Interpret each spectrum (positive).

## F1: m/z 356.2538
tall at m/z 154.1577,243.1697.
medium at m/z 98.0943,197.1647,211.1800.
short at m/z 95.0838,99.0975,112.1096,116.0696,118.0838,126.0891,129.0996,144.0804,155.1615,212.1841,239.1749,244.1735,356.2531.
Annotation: Ion C18H34N3O4+, likely [M+H]+ of C18H33N3O4; structure open. Likely class: Carboxylic acids and derivatives. Estimated probability 0.78. Elutes at 332 s.
Peak assignments: 356.2531 C18H34N3O4+ (precursor); 239.1749 C13H23N2O2+; 211.1800 C12H23N2O+; 197.1647 C11H21N2O+; 154.1577 C10H20N+; 112.1096 C7H14N+; 98.0943 C6H12N+

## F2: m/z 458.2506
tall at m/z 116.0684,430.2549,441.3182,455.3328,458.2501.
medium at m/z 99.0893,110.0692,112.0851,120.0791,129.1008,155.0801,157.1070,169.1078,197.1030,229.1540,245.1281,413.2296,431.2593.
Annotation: Ion formula probably C22H32N7O4+. This scan alone may not settle the call. Estimated probability 0.70. Elutes at 303 s.
Peak assignments: 458.2501 C22H32N7O4+ (precursor); 430.2549 C21H32N7O3+ loss of CO; 413.2296 C21H29N6O3+ loss of CH3NO; 169.1078 C7H13N4O+; 157.1070 C6H13N4O+; 155.0801 C7H11N2O2+; 129.1008 C6H13N2O+; 120.0791 C8H10N+; 112.0851 C5H10N3+; 110.0692 C5H8N3+; 99.0893 C5H11N2+

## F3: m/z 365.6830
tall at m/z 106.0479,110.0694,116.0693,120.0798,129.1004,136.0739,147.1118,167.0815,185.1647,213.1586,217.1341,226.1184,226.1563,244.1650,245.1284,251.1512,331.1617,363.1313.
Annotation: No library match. Formula: undetermined. Small ions: 116.0693 C5H10NO2+, 106.0479 C3H8NO3+. Elutes at 259 s.

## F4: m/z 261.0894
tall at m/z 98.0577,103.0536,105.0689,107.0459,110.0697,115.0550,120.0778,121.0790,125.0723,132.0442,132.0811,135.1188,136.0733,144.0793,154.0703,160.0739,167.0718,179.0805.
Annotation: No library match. Formula: undetermined. Small ions: 103.0536 C8H7+. Elutes at 266 s.

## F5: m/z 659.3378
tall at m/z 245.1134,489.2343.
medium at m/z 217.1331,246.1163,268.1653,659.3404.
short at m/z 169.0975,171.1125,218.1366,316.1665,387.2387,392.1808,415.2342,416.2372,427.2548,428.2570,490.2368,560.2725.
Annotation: Likely CC(NC(=O)C(N)C(C)C)C(=O)N1CCCC1C(=O)NC(Cc1ccccc1)C(=O)N1CCCC1C(=O)NC(CCC(=O)O)C(=O)O or a close isomer (C32H46N6O9, [M+H]+). Likely class: Carboxylic acids and derivatives. Estimated probability 0.80. Elutes at 281 s.
Peak assignments: 659.3404 C32H47N6O9+ (precursor); 217.1331 C13H17N2O+
Structure candidates for C32H46N6O9 [M+H]+, most likely first: CC(NC(=O)C(N)C(C)C)C(=O)N1CCCC1C(=O)NC(Cc1ccccc1)C(=O)N1CCCC1C(=O)NC(CCC(=O)O)C(=O)O: 0.80; not listed: 0.20

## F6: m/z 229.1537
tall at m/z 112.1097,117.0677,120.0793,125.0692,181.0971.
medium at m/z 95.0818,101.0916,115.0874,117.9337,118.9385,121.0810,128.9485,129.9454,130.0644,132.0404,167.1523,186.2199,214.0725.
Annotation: Ion formula probably C11H21N2O3+. May be an in-source fragment. Elutes at 303 s.

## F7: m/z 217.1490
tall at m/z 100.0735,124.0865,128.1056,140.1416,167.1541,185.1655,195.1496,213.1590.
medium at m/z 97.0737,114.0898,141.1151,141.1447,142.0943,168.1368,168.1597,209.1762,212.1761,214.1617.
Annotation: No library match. Formula: undetermined. Small ions: 140.1416 C9H18N+. Elutes at 289 s.

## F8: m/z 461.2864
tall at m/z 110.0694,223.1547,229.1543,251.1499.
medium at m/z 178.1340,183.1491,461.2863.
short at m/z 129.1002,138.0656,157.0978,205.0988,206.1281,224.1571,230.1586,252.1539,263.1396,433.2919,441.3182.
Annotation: Ion formula probably C23H37N6O4+. Estimated probability 0.57. Elutes at 283 s.
Peak assignments: 461.2863 C23H37N6O4+ (precursor); 433.2919 C22H37N6O3+ loss of CO; 206.1281 C11H16N3O+; 183.1491 C10H19N2O+; 138.0656 C6H8N3O+; 129.1002 C6H13N2O+; 110.0694 C5H8N3+

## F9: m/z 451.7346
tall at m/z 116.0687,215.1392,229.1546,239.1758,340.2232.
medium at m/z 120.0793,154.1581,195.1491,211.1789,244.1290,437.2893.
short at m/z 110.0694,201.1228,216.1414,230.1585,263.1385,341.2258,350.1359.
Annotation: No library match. Formula: undetermined. Small ions: 154.1581 C10H20N+, 116.0687 C5H10NO2+. Elutes at 322 s.

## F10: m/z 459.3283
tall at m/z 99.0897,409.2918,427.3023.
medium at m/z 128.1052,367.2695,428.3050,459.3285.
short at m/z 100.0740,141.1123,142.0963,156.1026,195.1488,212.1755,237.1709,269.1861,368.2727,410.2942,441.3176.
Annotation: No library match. Candidate ion formulas, none certain: C21H43N6O5+, score 0.11. Precursor loses CH4O to 427.3023. Small ions: 99.0897 C5H11N2+. Elutes at 294 s.

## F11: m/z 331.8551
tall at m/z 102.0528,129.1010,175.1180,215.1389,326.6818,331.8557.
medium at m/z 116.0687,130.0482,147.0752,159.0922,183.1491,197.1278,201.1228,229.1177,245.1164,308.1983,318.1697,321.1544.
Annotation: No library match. Formula: undetermined. Small ions: 116.0687 C5H10NO2+, 102.0528 C4H8NO2+. Elutes at 274 s.

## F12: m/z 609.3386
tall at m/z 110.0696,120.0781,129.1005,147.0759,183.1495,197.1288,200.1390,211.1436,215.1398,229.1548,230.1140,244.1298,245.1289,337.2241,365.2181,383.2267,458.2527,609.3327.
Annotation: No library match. Formula: undetermined. Elutes at 301 s.

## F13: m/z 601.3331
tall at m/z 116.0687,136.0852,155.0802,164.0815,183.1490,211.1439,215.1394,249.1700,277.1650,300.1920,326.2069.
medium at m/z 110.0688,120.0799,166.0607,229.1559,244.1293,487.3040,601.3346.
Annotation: Ion C30H45N6O7+, likely [M+H]+ of C30H44N6O7; structure open. Likely class: Polypeptides. This scan alone may not settle the call. Estimated probability 0.88. Elutes at 319 s.
Peak assignments: 601.3346 C30H45N6O7+ (precursor); 229.1559 C16H21O+; 183.1490 C10H19N2O+; 155.0802 C7H11N2O2+; 136.0852 C7H10N3+; 120.0799 C8H10N+; 116.0687 C5H10NO2+; 110.0688 C5H8N3+

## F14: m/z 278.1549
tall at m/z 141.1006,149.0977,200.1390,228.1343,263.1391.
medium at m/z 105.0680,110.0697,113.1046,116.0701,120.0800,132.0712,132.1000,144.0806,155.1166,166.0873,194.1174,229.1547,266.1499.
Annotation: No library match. Formula: undetermined. Small ions: 120.0800 C8H10N+, 116.0701 C5H10NO2+, 113.1046 C6H13N2+. Elutes at 296 s.

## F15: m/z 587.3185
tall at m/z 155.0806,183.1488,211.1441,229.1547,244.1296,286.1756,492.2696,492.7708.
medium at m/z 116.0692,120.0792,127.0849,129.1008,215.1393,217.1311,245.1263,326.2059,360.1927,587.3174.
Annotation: Ion C29H43N6O7+, likely [M+H]+ of C29H42N6O7; structure open. Likely class: Polypeptides. This scan alone may not settle the call. Estimated probability 0.85. Elutes at 317 s.
Peak assignments: 587.3174 C29H43N6O7+ (precursor); 492.2696 C25H38N3O7+ loss of C4H5N3; 360.1927 C24H26NO2+; 245.1263 C14H17N2O2+; 217.1311 C13H17N2O+; 183.1488 C10H19N2O+; 155.0806 C7H11N2O2+; 129.1008 C6H13N2O+; 127.0849 C6H11N2O+; 120.0792 C8H10N+; 116.0692 C5H10NO2+
Structure candidates for C29H42N6O7 [M+H]+, most likely first: CC(C)CC(NC(=O)C1CCCN1C(=O)C(Cc1ccccc1)NC(=O)C1CCCN1C(=O)CN)C(=O)NCC(=O)O (in silico): 0.10; CCC(C)C(NC(=O)C1CCCN1C(=O)C(Cc1ccccc1)NC(=O)C1CCCN1C(=O)CN)C(=O)NCC(=O)O (in silico): 0.05; not listed: 0.85

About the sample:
Species: Xenorhabdus
Mass spectrometer: impact
Study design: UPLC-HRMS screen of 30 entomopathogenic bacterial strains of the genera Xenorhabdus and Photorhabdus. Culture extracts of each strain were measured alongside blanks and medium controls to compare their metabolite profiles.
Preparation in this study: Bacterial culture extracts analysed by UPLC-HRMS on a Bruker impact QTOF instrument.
Project: Xenorhabdus Photorhabdus GoetheUni
Tags: Xenorhabdus, Photorhabus
